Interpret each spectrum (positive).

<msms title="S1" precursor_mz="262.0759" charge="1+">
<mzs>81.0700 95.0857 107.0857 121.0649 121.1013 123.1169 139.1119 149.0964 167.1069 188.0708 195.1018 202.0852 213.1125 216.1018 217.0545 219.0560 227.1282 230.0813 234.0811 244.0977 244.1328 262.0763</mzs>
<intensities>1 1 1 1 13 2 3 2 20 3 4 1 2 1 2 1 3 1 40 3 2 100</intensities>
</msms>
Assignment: Reads as metal adduct ion. Observed at 6.0 min.

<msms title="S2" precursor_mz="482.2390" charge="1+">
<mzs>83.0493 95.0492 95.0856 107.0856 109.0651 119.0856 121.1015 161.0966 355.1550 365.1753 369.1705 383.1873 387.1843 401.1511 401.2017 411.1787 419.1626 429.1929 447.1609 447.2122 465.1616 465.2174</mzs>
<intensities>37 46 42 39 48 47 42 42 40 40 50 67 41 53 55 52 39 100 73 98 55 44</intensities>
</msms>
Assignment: Ion C24H36NO9+, likely [M+NH4]+ of C24H32O9; structure open. Observed at 6.1 min.
Assigned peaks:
m/z 83.0493 C5H7O+
m/z 95.0492 C6H7O+
m/z 95.0856 C7H11+
m/z 107.0856 C8H11+
m/z 109.0651 C7H9O+
m/z 119.0856 C9H11+
m/z 121.1015 C9H13+
m/z 161.0966 C11H13O+
m/z 355.1550 C21H23O5+
m/z 365.1753 C23H25O4+
m/z 369.1705 C22H25O5+

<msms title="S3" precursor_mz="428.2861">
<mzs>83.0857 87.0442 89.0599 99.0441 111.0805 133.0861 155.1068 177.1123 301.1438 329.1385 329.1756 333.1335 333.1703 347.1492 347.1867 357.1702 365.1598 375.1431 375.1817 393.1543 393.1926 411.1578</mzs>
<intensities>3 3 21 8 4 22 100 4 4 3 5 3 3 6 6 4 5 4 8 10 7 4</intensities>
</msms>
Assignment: Ion C19H42NO9+, likely [M+NH4]+ of C19H38O9; structure open. Observed at 6.2 min.
Assigned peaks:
m/z 89.0599 C4H9O2+
m/z 99.0441 C5H7O2+
m/z 133.0861 C6H13O3+
m/z 155.1068 C9H15O2+
m/z 177.1123 C8H17O4+

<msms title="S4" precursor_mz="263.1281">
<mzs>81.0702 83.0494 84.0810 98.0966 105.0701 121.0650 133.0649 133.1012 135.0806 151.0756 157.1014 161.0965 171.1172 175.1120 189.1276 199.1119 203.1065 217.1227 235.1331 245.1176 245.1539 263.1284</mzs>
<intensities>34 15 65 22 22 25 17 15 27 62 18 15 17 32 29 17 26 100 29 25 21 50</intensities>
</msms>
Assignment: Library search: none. No confident formula. Precursor loses CO to 235.1331, CH2O2 to 217.1227, C2H4O2 to 203.1065, C2H2O3 to 189.1276. Fragments with one fitting formula: 171.1172 C13H15+, 157.1014 C12H13+, 151.0756 C9H11O2+, 135.0806 C9H11O+, 133.1012 C10H13+, 121.0650 C8H9O+, 105.0701 C8H9+, 98.0966 C6H12N+, 84.0810 C5H10N+, 83.0494 C5H7O+, 81.0702 C6H9+. Possible markers: 84.0810 (lysine or pipecolate immonium). Observed at 6.2 min.

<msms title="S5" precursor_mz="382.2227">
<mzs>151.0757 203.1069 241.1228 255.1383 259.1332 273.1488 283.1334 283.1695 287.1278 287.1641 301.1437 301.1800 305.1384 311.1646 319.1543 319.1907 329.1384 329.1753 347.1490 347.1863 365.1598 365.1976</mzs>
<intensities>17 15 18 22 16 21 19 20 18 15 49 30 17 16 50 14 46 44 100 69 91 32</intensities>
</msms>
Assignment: Ion C20H32NO6+, likely [M+NH4]+ of C20H28O6; structure open. Observed at 6.2 min.
Assigned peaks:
m/z 151.0757 C9H11O2+
m/z 203.1069 C13H15O2+
m/z 255.1383 C17H19O2+
m/z 273.1488 C17H21O3+
m/z 283.1334 C18H19O3+
m/z 283.1695 C19H23O2+
m/z 287.1278 C17H19O4+
m/z 287.1641 C18H23O3+
m/z 301.1437 C18H21O4+
m/z 301.1800 C19H25O3+
m/z 305.1384 C17H21O5+
m/z 311.1646 C20H23O3+
m/z 319.1543 C18H23O5+
m/z 319.1907 C19H27O4+
m/z 329.1753 C20H25O4+
m/z 347.1863 C20H27O5+

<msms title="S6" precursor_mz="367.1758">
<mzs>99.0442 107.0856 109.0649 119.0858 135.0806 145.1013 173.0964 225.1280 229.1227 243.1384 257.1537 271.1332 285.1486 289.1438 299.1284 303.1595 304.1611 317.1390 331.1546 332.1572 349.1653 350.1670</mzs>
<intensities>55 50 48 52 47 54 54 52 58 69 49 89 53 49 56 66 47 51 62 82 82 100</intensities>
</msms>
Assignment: Ion C19H27O7+, likely [M+H]+ of C19H26O7; structure open. Observed at 6.4 min.
Assigned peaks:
m/z 99.0442 C5H7O2+
m/z 107.0856 C8H11+
m/z 109.0649 C7H9O+
m/z 119.0858 C9H11+
m/z 135.0806 C9H11O+
m/z 145.1013 C11H13+
m/z 173.0964 C12H13O+
m/z 225.1280 C16H17O+
m/z 229.1227 C15H17O2+
m/z 243.1384 C16H19O2+
m/z 257.1537 C17H21O2+
m/z 271.1332 C17H19O3+
m/z 285.1486 C18H21O3+
m/z 289.1438 C17H21O4+
m/z 299.1284 C18H19O4+
m/z 303.1595 C18H23O4+
m/z 317.1390 C18H21O5+
m/z 331.1546 C19H23O5+
m/z 349.1653 C19H25O6+

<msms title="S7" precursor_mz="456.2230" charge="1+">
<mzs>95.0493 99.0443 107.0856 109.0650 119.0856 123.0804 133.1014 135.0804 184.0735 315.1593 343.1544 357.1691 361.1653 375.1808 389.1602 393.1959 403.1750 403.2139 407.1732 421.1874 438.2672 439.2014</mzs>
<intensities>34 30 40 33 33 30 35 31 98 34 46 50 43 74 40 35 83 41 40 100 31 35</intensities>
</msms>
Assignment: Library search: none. Tentative formulas, best first: C22H34NO9+, score 0.54. The first would be C22H30O9 as [M+NH4]+. If C22H34NO9+: fragments: 421.1874 C22H29O8+, 403.1750 C22H27O7+, 389.1602 C21H25O7+, 375.1808 C21H27O6+, 361.1653 C20H25O6+, 357.1691 C21H25O5+, 343.1544 C20H23O5+, 315.1593 C19H23O4+, 135.0804 C9H11O+, 133.1014 C10H13+, 123.0804 C8H11O+, 119.0856 C9H11+, 109.0650 C7H9O+, 107.0856 C8H11+, 99.0443 C5H7O2+, 95.0493 C6H7O+. Observed at 6.4 min.

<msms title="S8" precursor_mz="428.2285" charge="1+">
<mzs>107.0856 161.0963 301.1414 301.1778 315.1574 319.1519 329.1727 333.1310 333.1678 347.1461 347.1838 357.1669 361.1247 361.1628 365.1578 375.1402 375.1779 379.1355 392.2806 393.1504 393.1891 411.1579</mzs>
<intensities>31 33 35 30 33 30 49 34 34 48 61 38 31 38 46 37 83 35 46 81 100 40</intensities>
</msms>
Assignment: The ion is C21H34NO8+. This scan alone may not settle the call. Observed at 6.5 min.

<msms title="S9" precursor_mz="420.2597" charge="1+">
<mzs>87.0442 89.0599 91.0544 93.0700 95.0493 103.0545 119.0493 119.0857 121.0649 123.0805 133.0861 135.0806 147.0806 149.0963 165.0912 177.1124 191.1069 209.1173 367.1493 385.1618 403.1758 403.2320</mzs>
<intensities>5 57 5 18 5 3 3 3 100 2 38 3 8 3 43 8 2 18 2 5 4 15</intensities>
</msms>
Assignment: [M+NH4]+ of C20H34O8, probably OCCOCCOCCOCCOCCOCCOCCOc1ccccc1. Observed at 6.6 min.
Assigned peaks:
m/z 87.0442 C4H7O2+
m/z 89.0599 C4H9O2+
m/z 91.0544 C7H7+
m/z 93.0700 C7H9+
m/z 95.0493 C6H7O+
m/z 121.0649 C8H9O+
m/z 133.0861 C6H13O3+
m/z 147.0806 C10H11O+
m/z 165.0912 C10H13O2+
m/z 177.1124 C8H17O4+
m/z 209.1173 C12H17O3+
m/z 403.2320 C20H35O8+
Ranked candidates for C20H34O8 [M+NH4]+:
OCCOCCOCCOCCOCCOCCOCCOc1ccccc1 0.78
something else 0.22

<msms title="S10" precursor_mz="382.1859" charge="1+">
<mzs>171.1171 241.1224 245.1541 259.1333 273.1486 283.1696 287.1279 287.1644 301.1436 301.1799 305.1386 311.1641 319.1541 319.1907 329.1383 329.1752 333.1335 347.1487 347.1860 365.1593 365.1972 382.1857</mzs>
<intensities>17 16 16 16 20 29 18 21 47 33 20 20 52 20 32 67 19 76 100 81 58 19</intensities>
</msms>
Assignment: Ion C19H28NO7+, likely [M+NH4]+ of C19H24O7; structure open. Observed at 6.6 min.
Assigned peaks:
m/z 171.1171 C13H15+
m/z 241.1224 C16H17O2+
m/z 245.1541 C16H21O2+
m/z 259.1333 C16H19O3+
m/z 273.1486 C17H21O3+
m/z 287.1279 C17H19O4+
m/z 287.1644 C18H23O3+
m/z 301.1436 C18H21O4+
m/z 305.1386 C17H21O5+
m/z 319.1541 C18H23O5+
m/z 329.1383 C19H21O5+
m/z 333.1335 C18H21O6+
m/z 347.1487 C19H23O6+
m/z 365.1593 C19H25O7+
m/z 382.1857 precursor

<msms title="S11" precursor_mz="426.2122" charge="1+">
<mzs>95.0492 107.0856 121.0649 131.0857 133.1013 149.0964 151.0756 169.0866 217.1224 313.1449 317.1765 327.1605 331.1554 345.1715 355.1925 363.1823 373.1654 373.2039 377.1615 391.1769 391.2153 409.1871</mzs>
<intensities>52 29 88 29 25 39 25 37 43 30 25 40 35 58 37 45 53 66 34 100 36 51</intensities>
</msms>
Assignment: Ion C21H32NO8+, likely [M+NH4]+ of C21H28O8; structure open. Observed at 6.6 min.
Assigned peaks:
m/z 95.0492 C6H7O+
m/z 107.0856 C8H11+
m/z 121.0649 C8H9O+
m/z 131.0857 C10H11+
m/z 133.1013 C10H13+
m/z 149.0964 C10H13O+
m/z 151.0756 C9H11O2+
m/z 169.0866 C9H13O3+
m/z 217.1224 C14H17O2+
m/z 373.1654 C21H25O6+
m/z 409.1871 C21H29O8+

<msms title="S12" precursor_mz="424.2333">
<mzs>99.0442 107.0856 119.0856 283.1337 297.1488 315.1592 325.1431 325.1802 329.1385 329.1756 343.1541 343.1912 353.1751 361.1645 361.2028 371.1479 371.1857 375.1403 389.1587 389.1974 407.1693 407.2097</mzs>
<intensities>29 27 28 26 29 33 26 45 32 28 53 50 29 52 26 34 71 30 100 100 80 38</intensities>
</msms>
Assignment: Ion C22H34NO7+, likely [M+NH4]+ of C22H30O7; structure open. Observed at 6.7 min.
Assigned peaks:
m/z 99.0442 C5H7O2+
m/z 107.0856 C8H11+
m/z 119.0856 C9H11+
m/z 297.1488 C19H21O3+
m/z 315.1592 C19H23O4+
m/z 325.1431 C20H21O4+
m/z 325.1802 C21H25O3+
m/z 329.1385 C19H21O5+
m/z 329.1756 C20H25O4+
m/z 343.1541 C20H23O5+
m/z 343.1912 C21H27O4+
m/z 353.1751 C22H25O4+
m/z 361.1645 C20H25O6+
m/z 371.1857 C22H27O5+
m/z 389.1974 C22H29O6+

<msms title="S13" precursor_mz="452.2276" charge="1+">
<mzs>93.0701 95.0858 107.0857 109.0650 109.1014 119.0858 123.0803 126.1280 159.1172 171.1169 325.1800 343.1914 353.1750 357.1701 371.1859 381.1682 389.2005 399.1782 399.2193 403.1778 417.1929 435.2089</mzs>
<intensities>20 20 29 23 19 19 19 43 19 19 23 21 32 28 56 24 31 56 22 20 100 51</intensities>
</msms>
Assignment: The ion is C23H34NO8+. Observed at 6.7 min.
Assigned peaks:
m/z 93.0701 C7H9+
m/z 95.0858 C7H11+
m/z 107.0857 C8H11+
m/z 109.0650 C7H9O+
m/z 109.1014 C8H13+
m/z 119.0858 C9H11+
m/z 123.0803 C8H11O+
m/z 159.1172 C12H15+
m/z 171.1169 C13H15+
m/z 325.1800 C21H25O3+
m/z 343.1914 C21H27O4+
m/z 353.1750 C22H25O4+
m/z 357.1701 C21H25O5+
m/z 371.1859 C22H27O5+

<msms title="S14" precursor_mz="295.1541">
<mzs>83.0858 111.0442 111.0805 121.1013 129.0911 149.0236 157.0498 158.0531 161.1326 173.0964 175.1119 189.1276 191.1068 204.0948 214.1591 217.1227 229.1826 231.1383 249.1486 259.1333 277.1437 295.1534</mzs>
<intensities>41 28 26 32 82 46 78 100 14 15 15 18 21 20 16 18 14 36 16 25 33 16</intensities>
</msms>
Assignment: Ion C16H23O5+, likely [M+H]+ of C16H22O5; structure open. Observed at 6.8 min.
Assigned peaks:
m/z 83.0858 C6H11+
m/z 111.0442 C6H7O2+
m/z 111.0805 C7H11O+
m/z 121.1013 C9H13+
m/z 129.0911 C7H13O2+
m/z 149.0236 C8H5O3+
m/z 157.0498 C7H9O4+
m/z 161.1326 C12H17+
m/z 173.0964 C12H13O+
m/z 175.1119 C12H15O+
m/z 189.1276 C13H17O+
m/z 191.1068 C12H15O2+
m/z 217.1227 C14H17O2+
m/z 231.1383 C15H19O2+
m/z 249.1486 C15H21O3+
m/z 259.1333 C16H19O3+
m/z 277.1437 C16H21O4+
m/z 295.1534 precursor

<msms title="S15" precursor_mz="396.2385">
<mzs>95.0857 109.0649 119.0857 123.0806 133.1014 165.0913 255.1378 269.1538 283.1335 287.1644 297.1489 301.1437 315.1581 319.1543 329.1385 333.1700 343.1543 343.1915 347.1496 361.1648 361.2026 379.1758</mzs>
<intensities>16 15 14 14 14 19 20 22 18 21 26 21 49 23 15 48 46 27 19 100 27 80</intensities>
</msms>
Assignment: Ion C21H34NO6+, likely [M+NH4]+ of C21H30O6; structure open. Observed at 6.8 min.
Assigned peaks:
m/z 95.0857 C7H11+
m/z 109.0649 C7H9O+
m/z 119.0857 C9H11+
m/z 123.0806 C8H11O+
m/z 133.1014 C10H13+
m/z 165.0913 C10H13O2+
m/z 269.1538 C18H21O2+
m/z 283.1335 C18H19O3+
m/z 287.1644 C18H23O3+
m/z 297.1489 C19H21O3+
m/z 301.1437 C18H21O4+
m/z 319.1543 C18H23O5+
m/z 333.1700 C19H25O5+
m/z 343.1915 C21H27O4+

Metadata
Source given for the study: Ocean Environmental Samples
MS platform: Q Exactive
Study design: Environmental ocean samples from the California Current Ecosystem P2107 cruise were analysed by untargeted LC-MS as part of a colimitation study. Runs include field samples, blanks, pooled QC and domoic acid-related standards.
This injection: method: Q Exactive
Data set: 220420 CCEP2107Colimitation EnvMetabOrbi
Keywords: Ocean
